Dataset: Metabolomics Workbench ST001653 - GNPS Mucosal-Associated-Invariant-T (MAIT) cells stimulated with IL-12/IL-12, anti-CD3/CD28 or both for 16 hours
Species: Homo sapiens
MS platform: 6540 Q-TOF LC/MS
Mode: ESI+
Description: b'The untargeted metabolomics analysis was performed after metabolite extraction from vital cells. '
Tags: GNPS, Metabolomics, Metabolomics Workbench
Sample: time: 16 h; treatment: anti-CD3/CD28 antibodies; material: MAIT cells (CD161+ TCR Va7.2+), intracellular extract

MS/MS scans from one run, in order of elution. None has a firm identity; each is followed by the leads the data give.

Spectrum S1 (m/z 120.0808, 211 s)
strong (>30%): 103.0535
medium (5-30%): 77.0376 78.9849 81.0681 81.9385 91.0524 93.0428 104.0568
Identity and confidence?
The ion is C8H10N+. This scan alone may not settle the call. (p = 0.98).
Peak formulas, by exact mass: 103.0535 = C8H7+ loss of NH3; 77.0376 = C6H5+ loss of C2H5N

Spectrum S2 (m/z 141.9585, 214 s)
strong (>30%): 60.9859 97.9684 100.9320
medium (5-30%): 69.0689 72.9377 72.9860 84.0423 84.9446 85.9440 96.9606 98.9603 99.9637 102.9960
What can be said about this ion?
Likely inorganic or metal-containing ion. (p = 0.80)

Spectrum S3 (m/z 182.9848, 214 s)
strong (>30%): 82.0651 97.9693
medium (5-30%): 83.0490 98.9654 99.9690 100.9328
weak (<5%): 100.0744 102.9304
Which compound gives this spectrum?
Likely inorganic or metal-containing ion. This scan alone may not settle the call. (p = 0.78)

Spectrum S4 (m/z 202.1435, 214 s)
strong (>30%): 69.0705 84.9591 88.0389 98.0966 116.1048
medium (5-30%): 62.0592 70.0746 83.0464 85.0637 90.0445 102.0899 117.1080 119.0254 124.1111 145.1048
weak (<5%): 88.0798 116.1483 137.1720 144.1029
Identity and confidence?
C10H20NO3+; most likely C10H19NO3 as [M+H]+. No structure assigned. (p = 0.84).
Peak formulas, by exact mass: 124.1111 = C8H14N+ loss of C2H6O3; 98.0966 = C6H12N+ loss of C4H8O3; 88.0389 = C3H6NO2+ loss of C7H14O; 85.0637 = C5H9O+ loss of C5H11NO2; 69.0705 = C5H9+ loss of C5H11NO3; 62.0592 = C2H8NO+ loss of C8H12O2

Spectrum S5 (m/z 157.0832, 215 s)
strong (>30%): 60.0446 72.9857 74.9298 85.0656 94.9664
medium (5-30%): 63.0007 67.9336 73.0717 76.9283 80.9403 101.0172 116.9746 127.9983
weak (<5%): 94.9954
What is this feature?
Likely inorganic or metal-containing ion. This scan alone may not settle the call. (p = 0.78)

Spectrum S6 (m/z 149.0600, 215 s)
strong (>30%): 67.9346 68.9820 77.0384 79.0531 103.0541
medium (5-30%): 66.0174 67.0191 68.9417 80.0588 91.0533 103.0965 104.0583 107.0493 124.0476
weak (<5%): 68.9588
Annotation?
C9H9O2+; most likely C9H8O2 as [M+H]+. No structure assigned. This scan alone may not settle the call. (p = 0.87).
Peak formulas, by exact mass: 107.0493 = C7H7O+ loss of C2H2O; 103.0541 = C8H7+ loss of CH2O2; 91.0533 = C7H7+ loss of C2H2O2; 79.0531 = C6H7+ loss of C3H2O2; 77.0384 = C6H5+ loss of C3H4O2

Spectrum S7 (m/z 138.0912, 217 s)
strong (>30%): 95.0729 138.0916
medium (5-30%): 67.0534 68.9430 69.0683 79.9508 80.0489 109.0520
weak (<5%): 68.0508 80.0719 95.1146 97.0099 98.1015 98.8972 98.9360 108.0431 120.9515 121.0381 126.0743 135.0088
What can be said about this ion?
C8H12NO+; most likely C8H11NO as [M+H]+. No structure assigned. (p = 0.82).
Peak formulas, by exact mass: 138.0916 = precursor; 109.0520 = C6H7NO+•; 80.0489 = C5H6N+ loss of C3H6O; 67.0534 = C5H7+ loss of C3H5NO

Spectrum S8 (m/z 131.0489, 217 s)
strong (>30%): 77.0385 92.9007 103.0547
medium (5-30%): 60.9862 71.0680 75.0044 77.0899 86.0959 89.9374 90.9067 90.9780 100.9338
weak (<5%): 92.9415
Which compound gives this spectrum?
Ion formula probably C9H7O+. Some main peaks are unassigned, so the spectrum may be mixed.
